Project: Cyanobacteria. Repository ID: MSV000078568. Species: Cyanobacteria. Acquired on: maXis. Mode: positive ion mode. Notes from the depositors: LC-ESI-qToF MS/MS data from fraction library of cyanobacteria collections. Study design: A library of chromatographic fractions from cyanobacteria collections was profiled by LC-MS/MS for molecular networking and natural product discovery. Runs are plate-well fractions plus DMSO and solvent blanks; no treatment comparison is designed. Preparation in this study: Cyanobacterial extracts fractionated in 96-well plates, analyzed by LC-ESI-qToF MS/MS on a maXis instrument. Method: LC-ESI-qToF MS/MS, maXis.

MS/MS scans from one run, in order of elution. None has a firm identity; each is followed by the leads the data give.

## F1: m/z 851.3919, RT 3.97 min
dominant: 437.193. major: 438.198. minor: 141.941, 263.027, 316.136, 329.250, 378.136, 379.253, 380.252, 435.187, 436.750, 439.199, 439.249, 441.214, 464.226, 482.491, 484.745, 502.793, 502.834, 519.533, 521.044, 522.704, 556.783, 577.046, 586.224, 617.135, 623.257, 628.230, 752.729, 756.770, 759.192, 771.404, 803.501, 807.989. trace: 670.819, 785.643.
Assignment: Ion formula probably C48H60NaO12+. This scan alone may not settle the call.

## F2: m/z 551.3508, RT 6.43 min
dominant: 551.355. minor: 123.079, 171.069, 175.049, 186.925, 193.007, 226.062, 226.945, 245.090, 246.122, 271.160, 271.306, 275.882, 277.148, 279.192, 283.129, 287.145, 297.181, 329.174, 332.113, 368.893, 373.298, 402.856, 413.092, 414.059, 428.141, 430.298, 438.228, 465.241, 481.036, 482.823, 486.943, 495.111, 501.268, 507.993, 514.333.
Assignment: Ion formula probably C29H52NaO8+. Another ion of the same compound would help confirm this.

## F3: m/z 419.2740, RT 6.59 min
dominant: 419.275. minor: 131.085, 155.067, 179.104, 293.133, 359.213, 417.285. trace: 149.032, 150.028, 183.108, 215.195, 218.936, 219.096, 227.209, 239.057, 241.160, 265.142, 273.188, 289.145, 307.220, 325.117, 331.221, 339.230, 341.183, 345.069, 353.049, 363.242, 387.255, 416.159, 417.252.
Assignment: Ion formula probably C23H40NaO5+. Another ion of the same compound would help confirm this.

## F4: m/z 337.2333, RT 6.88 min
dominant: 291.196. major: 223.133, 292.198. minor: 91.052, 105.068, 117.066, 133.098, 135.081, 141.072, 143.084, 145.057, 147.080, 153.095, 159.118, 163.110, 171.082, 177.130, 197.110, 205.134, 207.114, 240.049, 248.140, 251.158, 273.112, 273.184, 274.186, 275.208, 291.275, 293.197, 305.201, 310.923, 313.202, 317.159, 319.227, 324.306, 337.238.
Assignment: Ion formula probably C18H34NaO4+. This scan alone may not settle the call.

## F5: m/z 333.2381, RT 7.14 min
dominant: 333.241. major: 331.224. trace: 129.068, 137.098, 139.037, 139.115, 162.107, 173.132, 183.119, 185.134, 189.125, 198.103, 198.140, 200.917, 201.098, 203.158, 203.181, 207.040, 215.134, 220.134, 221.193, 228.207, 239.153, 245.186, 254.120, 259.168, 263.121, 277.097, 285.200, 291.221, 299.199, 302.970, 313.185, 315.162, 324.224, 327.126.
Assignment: Ion formula probably C16H33N2O5+.

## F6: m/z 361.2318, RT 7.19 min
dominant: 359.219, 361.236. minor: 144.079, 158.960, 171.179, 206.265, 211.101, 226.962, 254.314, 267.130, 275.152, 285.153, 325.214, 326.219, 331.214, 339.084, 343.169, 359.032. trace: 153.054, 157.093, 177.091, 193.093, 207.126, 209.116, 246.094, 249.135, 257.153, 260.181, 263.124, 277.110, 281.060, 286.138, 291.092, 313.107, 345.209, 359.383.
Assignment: Ion formula probably C20H34NaO4+. This scan alone may not settle the call.

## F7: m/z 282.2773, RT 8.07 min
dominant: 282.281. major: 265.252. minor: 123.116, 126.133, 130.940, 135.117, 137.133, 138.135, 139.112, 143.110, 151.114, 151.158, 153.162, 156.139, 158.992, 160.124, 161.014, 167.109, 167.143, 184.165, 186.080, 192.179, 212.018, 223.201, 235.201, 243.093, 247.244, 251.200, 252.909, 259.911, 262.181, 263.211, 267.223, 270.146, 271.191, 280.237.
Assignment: Ion formula probably C18H36NO+.

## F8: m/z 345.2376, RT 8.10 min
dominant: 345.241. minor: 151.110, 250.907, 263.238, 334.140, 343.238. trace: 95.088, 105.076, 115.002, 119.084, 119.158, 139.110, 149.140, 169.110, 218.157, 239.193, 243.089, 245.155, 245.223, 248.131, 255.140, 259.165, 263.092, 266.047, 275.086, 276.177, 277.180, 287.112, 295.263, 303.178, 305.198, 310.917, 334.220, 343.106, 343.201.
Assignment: Ion formula probably C20H34NaO3+. Another ion of the same compound would help confirm this.

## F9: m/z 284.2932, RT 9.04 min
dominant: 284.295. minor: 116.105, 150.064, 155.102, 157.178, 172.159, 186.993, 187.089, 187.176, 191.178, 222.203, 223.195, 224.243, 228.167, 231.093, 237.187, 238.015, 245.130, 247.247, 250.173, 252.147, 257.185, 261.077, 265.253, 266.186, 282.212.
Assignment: Ion formula probably C18H38NO+. This scan alone may not settle the call.

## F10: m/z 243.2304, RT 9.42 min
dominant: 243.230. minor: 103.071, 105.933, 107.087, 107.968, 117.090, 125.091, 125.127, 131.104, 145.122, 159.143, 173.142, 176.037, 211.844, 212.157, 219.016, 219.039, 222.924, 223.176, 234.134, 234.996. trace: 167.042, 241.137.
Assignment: Ion formula probably C15H31O2+. This scan alone may not settle the call.

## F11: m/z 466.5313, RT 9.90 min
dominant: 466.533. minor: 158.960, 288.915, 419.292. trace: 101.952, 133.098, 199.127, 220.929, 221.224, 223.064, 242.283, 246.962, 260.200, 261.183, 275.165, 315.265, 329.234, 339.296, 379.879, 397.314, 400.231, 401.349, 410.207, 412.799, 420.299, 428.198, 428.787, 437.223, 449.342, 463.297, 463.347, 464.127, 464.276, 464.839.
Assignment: Ion formula probably C32H68N+. This scan alone may not settle the call.

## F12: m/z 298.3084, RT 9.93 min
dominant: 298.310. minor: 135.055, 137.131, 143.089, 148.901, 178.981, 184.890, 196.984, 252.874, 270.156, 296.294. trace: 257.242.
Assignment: Ion formula probably C19H40NO+. This scan alone may not settle the call.

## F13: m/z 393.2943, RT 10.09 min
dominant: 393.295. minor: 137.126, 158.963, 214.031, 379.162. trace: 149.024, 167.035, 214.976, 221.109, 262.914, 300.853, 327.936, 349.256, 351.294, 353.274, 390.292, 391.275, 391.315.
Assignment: Ion formula probably C22H42NaO4+. This scan alone may not settle the call.

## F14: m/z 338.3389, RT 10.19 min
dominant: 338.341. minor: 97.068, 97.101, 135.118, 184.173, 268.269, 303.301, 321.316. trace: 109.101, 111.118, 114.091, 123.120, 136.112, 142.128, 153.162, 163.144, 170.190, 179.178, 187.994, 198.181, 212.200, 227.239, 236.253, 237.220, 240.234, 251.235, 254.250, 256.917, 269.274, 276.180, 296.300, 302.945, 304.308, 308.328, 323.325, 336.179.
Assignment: Likely the lipid FA 22:1 amide (C22H43NO, [M+H]+).

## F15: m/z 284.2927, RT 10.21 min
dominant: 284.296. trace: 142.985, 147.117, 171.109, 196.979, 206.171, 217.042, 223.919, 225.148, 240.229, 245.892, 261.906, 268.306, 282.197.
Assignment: Ion formula probably C18H38NO+. This scan alone may not settle the call.

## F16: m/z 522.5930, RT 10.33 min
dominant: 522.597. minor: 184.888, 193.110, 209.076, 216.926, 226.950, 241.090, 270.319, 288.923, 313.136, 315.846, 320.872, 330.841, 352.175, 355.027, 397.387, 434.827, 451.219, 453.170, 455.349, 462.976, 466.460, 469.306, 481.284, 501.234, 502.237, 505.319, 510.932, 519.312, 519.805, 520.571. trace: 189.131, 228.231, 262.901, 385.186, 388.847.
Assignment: Ion formula probably C36H76N+. This scan alone may not settle the call.
